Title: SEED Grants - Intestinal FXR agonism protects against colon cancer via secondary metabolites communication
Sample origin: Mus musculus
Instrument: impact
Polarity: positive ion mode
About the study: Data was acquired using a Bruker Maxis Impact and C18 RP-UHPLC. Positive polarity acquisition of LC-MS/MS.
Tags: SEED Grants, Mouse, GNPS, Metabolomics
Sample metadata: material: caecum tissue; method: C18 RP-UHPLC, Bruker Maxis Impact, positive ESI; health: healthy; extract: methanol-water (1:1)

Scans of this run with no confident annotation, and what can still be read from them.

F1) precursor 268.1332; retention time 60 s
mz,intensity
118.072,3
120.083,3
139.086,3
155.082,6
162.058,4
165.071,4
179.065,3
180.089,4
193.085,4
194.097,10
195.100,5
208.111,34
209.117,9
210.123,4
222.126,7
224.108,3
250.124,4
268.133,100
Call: Tentative composition C17H18NO2+.

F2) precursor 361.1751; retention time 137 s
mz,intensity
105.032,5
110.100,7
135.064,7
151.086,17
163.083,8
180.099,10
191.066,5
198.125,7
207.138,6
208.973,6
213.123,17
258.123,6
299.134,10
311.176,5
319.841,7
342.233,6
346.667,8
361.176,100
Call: Candidate ion formulas, none certain: C19H25N2O5+ (52% of fragment height). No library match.

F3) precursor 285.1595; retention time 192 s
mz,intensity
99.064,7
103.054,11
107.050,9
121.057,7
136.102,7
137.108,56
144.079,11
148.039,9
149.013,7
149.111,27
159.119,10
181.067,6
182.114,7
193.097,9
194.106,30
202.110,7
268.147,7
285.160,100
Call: Tentatively tropicamide, CCN(Cc1ccncc1)C(=O)C(CO)c1ccccc1 (C17H20N2O2, [M+H]+).

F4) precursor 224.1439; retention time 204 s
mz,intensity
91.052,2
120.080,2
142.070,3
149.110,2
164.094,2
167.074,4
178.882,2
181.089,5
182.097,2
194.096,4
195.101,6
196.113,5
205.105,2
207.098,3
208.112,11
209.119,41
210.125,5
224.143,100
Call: Tentative composition C16H18N+. The call may need more than this one scan. Confidence 0.82.
Peaks: 120.080 C8H10N+; 181.089 C13H11N+•; 182.097 C13H12N+ (loss of C3H6); 194.096 C14H12N+ (loss of C2H6); 196.113 C14H14N+ (loss of C2H4); 208.112 C15H14N+ (loss of CH4); 209.119 C15H15N+•; 224.143 C16H18N+ (precursor)

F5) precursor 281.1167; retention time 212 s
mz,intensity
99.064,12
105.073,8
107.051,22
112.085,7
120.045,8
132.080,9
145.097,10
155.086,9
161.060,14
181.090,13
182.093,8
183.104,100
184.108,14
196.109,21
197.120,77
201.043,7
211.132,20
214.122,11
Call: By mass alone: 155.086 C12H11+, 145.097 C6H13N2O2+, 132.080 C9H10N+. No confident formula. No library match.

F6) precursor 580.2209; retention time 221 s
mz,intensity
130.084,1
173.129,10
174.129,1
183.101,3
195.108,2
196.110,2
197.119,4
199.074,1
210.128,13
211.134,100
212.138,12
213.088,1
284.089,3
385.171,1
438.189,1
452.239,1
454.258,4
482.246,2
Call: No confident formula. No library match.

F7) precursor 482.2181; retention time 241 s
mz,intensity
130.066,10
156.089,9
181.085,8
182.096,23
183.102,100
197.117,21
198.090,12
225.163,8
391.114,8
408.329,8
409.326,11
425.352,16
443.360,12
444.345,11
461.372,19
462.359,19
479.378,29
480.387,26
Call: By mass alone: 130.066 C9H8N+. No confident formula. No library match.

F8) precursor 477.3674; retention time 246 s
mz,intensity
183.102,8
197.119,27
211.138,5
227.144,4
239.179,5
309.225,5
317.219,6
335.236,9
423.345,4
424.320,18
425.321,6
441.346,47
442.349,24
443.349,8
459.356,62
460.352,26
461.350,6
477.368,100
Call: Tentative composition C28H49N2O4+. Confidence 0.54.
Peaks: 183.102 C10H15O3+; 197.119 C14H15N+•; 239.179 C18H23+; 423.345 C26H47O4+ (loss of C2H2N2); 424.320 C28H42NO2+ (loss of 2 H2O + NH3); 441.346 C28H45N2O2+ (loss of 2 H2O); 459.356 C28H47N2O3+ (loss of H2O); 477.368 C28H49N2O4+ (precursor)

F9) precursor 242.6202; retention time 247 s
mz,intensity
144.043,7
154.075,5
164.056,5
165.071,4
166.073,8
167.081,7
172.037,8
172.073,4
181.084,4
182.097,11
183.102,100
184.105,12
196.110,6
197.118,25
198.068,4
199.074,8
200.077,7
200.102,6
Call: No confident formula. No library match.

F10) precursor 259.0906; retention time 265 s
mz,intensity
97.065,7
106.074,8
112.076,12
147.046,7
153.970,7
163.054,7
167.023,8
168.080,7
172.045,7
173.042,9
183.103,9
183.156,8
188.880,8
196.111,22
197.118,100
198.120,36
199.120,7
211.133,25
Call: By mass alone: 97.065 C6H9O+. No confident formula. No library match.

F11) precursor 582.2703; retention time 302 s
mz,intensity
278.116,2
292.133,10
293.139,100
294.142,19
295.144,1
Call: Candidate ion formulas, none certain: C27H45NNaO9S+ (100% of fragment height). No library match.

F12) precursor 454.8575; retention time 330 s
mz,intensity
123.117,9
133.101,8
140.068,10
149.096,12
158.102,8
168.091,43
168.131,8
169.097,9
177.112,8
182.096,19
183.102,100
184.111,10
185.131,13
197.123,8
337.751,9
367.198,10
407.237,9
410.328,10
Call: By mass alone: 149.096 C10H13O+, 133.101 C10H13+, 123.117 C9H15+. No confident formula. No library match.

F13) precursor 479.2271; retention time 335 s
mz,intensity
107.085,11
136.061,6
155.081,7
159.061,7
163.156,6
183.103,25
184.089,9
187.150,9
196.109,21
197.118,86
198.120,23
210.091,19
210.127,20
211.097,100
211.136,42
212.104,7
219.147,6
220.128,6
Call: By mass alone: 155.081 C7H11N2O2+, 107.085 C8H11+. No confident formula. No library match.

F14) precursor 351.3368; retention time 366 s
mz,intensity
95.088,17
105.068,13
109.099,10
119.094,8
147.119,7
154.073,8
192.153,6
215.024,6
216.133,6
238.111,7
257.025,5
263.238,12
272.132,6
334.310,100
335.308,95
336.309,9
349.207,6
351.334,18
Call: A weak lead: FA 18:2 amide of putrescine, C22H42N2O, [M+H]+.

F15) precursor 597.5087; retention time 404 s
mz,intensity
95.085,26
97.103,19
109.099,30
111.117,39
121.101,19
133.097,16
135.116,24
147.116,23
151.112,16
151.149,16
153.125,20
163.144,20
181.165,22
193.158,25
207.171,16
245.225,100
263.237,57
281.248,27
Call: Ion formula C36H69O6+; adduct and structure open.

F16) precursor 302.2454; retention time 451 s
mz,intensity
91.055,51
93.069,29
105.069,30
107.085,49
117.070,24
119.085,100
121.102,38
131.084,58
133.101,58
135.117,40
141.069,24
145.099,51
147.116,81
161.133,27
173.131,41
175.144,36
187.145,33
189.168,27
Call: By mass alone: 147.116 C11H15+, 135.117 C10H15+, 93.069 C7H9+. No confident formula. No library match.

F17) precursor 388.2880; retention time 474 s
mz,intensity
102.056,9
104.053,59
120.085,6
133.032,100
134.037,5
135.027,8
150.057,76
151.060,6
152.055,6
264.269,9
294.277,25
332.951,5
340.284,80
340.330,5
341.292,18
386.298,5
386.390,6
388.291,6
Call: [M+H]+ of C21H41NO3S; a weak lead is Met-C16:0, CCCCCCCCCCCCCCCC(=O)NC(CCSC)C(=O)O or something close to it. Likely class: Carboxylic acids and derivatives. This scan alone may not settle the call. Confidence 0.57.
Candidates for C21H41NO3S [M+H]+, with the chance of each: Met-C16:0, CCCCCCCCCCCCCCCC(=O)NC(CCSC)C(=O)O: 0.57; something else: 0.43
Peaks: 102.056 C4H8NO2+; 104.053 C4H10NS+; 133.032 C5H9O2S+; 264.269 C18H34N+; 340.284 C20H38NO3+ (loss of CH4S); 388.291 C21H42NO3S+ (precursor)
